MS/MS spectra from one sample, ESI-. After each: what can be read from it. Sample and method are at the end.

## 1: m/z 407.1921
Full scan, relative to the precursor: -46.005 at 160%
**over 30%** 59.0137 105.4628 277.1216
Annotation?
Ion formula probably C18H31O10-. This ion alone may not settle the call. Much of the strong signal is not assigned to this ion. Retention 0.9 min. Collision energy 30.

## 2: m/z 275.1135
**over 30%** 59.0138 [C2H3O2-] 114.0196
**10 to 30%** 83.0504 [C5H7O-] 89.0723 134.1745
Identity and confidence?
Ion formula probably C12H19O7-. The spectrum may be mixed. Retention 0.9 min. Collision energy 30.

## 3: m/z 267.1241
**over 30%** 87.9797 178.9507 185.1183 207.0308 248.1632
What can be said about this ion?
Ion formula probably C14H19O5-. This scan alone may not settle the call. The spectrum may be mixed. Retention 0.9 min. Collision energy 30.

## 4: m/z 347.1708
**over 30%** 59.0139 [C2H3O2-]
**10 to 30%** 87.0090 [C3H3O3-] 171.1510
**up to 10%** 107.8748 139.0778 261.1198 314.0078
Which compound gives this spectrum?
Ion formula probably C16H27O8-. The spectrum may be mixed. Retention 0.9 min. Collision energy 30.

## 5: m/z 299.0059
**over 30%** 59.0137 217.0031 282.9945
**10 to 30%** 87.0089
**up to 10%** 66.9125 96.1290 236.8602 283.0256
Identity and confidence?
Unassigned. The spectrum may be mixed. Retention 0.9 min. Collision energy 30.

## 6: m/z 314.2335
**over 30%** 59.0139 [C2H3O2-] 198.1505 [C11H20NO2-]
**10 to 30%** 58.0300 [C2H4NO-] 109.8547 184.7969
What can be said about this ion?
Ion formula probably C17H32NO4-. Retention 0.9 min. Collision energy 30.

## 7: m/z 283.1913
**over 30%** 59.0137 [C2H3O2-] 201.0253 283.1915 [precursor]
**10 to 30%** 83.0501 [C5H7O-] 99.0449 [C5H7O2-] 239.2037 265.1812 [C16H25O3- loss of H2O]
What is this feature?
Composition C16H27O4-; not identified further. This scan alone may not settle the call. The spectrum may be mixed. Retention 0.9 min. Collision energy 30.

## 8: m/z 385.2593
**over 30%** 59.0137 [C2H3O2-]
**10 to 30%** 56.4574 63.2889 88.6292 180.5836 200.6095 281.2499
What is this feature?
Composition C21H37O6-; not identified further. This scan alone may not settle the call. The spectrum may be mixed. Retention 0.9 min. Collision energy 30.

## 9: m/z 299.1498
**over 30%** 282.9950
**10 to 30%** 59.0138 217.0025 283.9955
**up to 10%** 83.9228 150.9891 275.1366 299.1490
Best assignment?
Composition C15H23O6-; not identified further. This ion alone may not settle the call. The spectrum may be mixed. Retention 0.9 min. Collision energy 30.

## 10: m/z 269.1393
**over 30%** 59.0138 [C2H3O2-] 96.0239 111.0458 [C6H7O2-] 154.0607 195.7836
What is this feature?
Ion formula probably C14H21O5-. This scan alone may not settle the call. The spectrum may be mixed. Retention 0.9 min. Collision energy 30.

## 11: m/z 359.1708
**over 30%** 59.0138 [C2H3O2-]
**10 to 30%** 180.9815 217.0015 265.1128 299.0257 342.9654
Annotation?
Composition C17H27O8-; not identified further. This scan alone may not settle the call. The spectrum may be mixed. Retention 0.9 min. Collision energy 30.

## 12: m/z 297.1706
**over 30%** 59.0138 [C2H3O2-] 237.0630
**10 to 30%** 57.0352 [C3H5O-] 121.0310 297.1709 [precursor]
What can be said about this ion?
Composition C16H25O5-; not identified further. This scan alone may not settle the call. The spectrum may be mixed. Retention 0.9 min. Collision energy 30.

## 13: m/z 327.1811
**over 30%** 59.0138 [C2H3O2-]
**10 to 30%** 59.8996 168.1857
What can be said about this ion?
Ion formula probably C17H27O6-. The spectrum may be mixed. Retention 0.9 min. Collision energy 30.

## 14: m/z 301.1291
**over 30%** 59.0137 [C2H3O2-] 284.9935
**10 to 30%** 63.0644 87.0087 [C3H3O3-] 259.9247 282.9941
Identity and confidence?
Ion formula probably C14H21O7-. This scan alone may not settle the call. The spectrum may be mixed. Retention 0.9 min. Collision energy 30.

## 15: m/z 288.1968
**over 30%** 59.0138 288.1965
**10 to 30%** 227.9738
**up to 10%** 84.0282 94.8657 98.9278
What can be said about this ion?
Formula candidates: C18H26NO2- (score 0.43, explains 46%). The spectrum may be mixed. Retention 0.9 min. Collision energy 30.

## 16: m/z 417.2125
**over 30%** 59.0138 [C2H3O2-] 87.0090 [C3H3O3-]
**10 to 30%** 146.9672 185.8147
What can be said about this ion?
Composition C20H33O9-; not identified further. This scan alone may not settle the call. The spectrum may be mixed. Retention 0.9 min. Collision energy 30.

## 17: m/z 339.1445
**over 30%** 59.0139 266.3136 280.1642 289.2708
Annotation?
Ion formula probably C17H23O7-. The spectrum may be mixed. Retention 0.9 min. Collision energy 30.

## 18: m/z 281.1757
**over 30%** 59.0137 [C2H3O2-] 66.0581 128.1492 281.1754 [precursor]
Which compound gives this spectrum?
Ion formula probably C16H25O4-. The spectrum may be mixed. Retention 0.9 min. Collision energy 30.

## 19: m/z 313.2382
**over 30%** 59.0139 [C2H3O2-] 313.2388 [precursor]
**10 to 30%** 53.4606 56.2839 60.2796 61.3825 73.7559 93.2992 143.5685
Annotation?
Composition C18H33O4-; not identified further. This scan alone may not settle the call. The spectrum may be mixed. Retention 0.9 min. Collision energy 30.

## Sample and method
Species: Caenorhabditis elegans
Mass spectrometer: Thermo Orbitrap ID-X Tribrid
Method: negative mode lipidomics, C18
Genotype: wild type
Time: day 1 adult
Material: whole worms (day 1 adults)
Medium: NGM plates with OP50, 51 mM NaCl
Sample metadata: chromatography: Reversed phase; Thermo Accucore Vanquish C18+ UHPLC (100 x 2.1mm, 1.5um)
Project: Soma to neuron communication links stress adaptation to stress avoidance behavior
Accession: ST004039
